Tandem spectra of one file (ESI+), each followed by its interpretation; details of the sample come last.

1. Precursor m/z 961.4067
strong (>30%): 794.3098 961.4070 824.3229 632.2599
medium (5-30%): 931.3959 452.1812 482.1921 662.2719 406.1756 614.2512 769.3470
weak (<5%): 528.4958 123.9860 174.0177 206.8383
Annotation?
Tentative composition C46H66NaO20+. Another ion of the same compound would help confirm this. (p = 0.69). Eluted at 5.0 min.
Assigned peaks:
  406.1756 C23H27NaO5+•
  632.2599 C34H41NaO10+•
  662.2719 C35H43NaO11+•
  931.3959 C45H64NaO19+ (loss of CH2O)
  961.4070 precursor

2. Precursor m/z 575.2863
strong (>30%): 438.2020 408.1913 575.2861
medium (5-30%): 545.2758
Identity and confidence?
Tentative composition C32H39N4O6+. (p = 0.63). Eluted at 5.1 min.
Assigned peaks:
  408.1913 C23H26N3O4+ (loss of C9H13NO2)
  438.2020 C24H28N3O5+ (loss of C8H11NO)
  545.2758 C31H37N4O5+ (loss of CH2O)
  575.2861 precursor

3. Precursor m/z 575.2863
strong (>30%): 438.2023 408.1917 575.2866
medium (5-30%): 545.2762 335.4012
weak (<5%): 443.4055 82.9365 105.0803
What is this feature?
Tentative composition C32H39N4O6+. (p = 0.63). Eluted at 5.0 min.
Assigned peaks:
  408.1917 C23H26N3O4+ (loss of C9H13NO2)
  438.2023 C24H28N3O5+ (loss of C8H11NO)
  545.2762 C31H37N4O5+ (loss of CH2O)
  575.2866 precursor

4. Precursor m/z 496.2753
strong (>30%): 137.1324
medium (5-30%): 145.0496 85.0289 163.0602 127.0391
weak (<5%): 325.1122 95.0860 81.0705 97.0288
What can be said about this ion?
[M+NH4]+ of C22H38O11; a weak lead is Jasminoside N, CC(C)=CCCC(C)=CCOC1OC(COC2OC(CO)C(O)C(O)C2O)C(O)C(O)C1O or something close to it. (p = 0.50). Eluted at 4.9 min.
Candidates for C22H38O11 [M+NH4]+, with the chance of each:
  Jasminoside N, CC(C)=CCCC(C)=CCOC1OC(COC2OC(CO)C(O)C(O)C2O)C(O)C(O)C1O (0.12)
  C=CC(C)(CCC=C(C)C)OC1OC(CO)C(OC2OC(CO)C(O)C(O)C2O)C(O)C1O (0.09)
  CC(C)=CCCC(C)=CCOC1OC(CO)C(OC2OC(CO)C(O)C(O)C2O)C(O)C1O (0.06)
  C=CC(C)(CCC=C(C)C)OC1OC(COC2OC(CO)C(O)C(O)C2O)C(O)C(O)C1O (in silico) (0.03)
  not listed (0.70)
Assigned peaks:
  81.0705 C6H9+
  85.0289 C4H5O2+
  95.0860 C7H11+
  127.0391 C6H7O3+
  137.1324 C10H17+
  145.0496 C6H9O4+
  163.0602 C6H11O5+
  325.1122 C12H21O10+ (loss of C10H21NO)

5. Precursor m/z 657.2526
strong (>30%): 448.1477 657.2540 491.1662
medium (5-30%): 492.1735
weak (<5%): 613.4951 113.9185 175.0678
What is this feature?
Tentative composition C32H42NaO13+. This scan alone may not settle the call. (p = 0.78). Eluted at 5.0 min.
Assigned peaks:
  448.1477 C24H25NaO7+•
  491.1662 C26H28NaO8+ (loss of C6H14O5)
  657.2540 precursor

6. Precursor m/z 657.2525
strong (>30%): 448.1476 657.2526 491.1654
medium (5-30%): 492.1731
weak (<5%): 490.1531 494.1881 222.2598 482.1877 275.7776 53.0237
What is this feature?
Tentative composition C32H42NaO13+. This scan alone may not settle the call. (p = 0.78). Eluted at 5.0 min.
Assigned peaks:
  448.1476 C24H25NaO7+•
  657.2526 precursor

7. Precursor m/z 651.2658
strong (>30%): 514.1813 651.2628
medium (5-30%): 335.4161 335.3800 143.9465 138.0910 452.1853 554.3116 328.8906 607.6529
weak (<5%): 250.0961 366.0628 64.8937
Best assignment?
C33H39N4O10+; most likely C33H38N4O10 as [M+H]+. No structure assigned. This scan alone may not settle the call. (p = 0.88). Eluted at 5.0 min.
Assigned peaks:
  138.0910 C8H12NO+
  366.0628 C19H12NO7+
  452.1853 C29H26NO4+ (loss of C4H13N3O6)
  514.1813 C25H28N3O9+ (loss of C8H11NO)
  651.2628 precursor

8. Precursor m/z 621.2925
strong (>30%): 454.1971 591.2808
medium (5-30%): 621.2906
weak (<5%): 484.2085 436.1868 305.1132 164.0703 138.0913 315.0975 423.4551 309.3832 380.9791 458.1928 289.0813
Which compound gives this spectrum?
Tentative composition C32H45O12+. This scan alone may not settle the call. (p = 0.55). Eluted at 5.0 min.
Assigned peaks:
  454.1971 C26H30O7+•
  591.2808 C31H43O11+ (loss of CH2O)
  621.2906 precursor

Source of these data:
Species: Ginkgo biloba
Mass spectrometer: Orbitrap Fusion
Run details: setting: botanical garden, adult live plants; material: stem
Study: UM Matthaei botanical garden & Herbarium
Keywords: Plant peptides
